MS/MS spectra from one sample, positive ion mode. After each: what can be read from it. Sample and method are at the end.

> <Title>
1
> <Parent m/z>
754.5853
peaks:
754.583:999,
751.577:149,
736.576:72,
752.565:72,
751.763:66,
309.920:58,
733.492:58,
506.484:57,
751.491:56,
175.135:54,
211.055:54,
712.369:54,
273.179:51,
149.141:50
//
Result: Ion formula probably C41H81NNaO9+. Another ion of the same compound would help confirm this. Observed at 740 s.

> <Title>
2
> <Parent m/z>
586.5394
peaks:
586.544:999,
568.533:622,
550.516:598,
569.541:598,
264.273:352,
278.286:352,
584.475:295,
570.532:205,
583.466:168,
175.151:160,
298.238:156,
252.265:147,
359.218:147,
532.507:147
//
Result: Tentatively the lipid Cer 35:0;O4 (C35H71NO5, [M+H]+). Observed at 742 s.

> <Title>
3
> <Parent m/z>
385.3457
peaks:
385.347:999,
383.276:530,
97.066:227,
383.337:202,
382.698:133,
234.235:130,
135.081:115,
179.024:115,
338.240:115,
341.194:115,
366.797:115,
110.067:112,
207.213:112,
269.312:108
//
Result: Ion formula probably C27H45O+. Observed at 775 s.

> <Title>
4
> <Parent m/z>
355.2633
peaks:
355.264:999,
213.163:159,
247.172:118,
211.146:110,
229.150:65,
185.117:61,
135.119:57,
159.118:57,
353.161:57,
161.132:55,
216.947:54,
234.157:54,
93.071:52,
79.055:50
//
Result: Ion formula probably C24H35O2+. Observed at 788 s.

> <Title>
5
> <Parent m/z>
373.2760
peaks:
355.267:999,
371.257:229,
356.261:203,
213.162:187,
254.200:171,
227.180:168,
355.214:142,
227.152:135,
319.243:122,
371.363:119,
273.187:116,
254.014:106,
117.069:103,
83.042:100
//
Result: Ion formula probably C24H37O3+. Observed at 789 s.

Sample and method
Organism or sample type: Mus musculus
Mass spectrometer: maXis
Study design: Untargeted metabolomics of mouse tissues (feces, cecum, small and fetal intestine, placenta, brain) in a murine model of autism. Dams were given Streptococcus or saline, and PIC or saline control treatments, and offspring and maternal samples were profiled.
Treatment: Streptococcus with PIC
Material: cecum
Dataset: CalTech murine model autism study
Keywords: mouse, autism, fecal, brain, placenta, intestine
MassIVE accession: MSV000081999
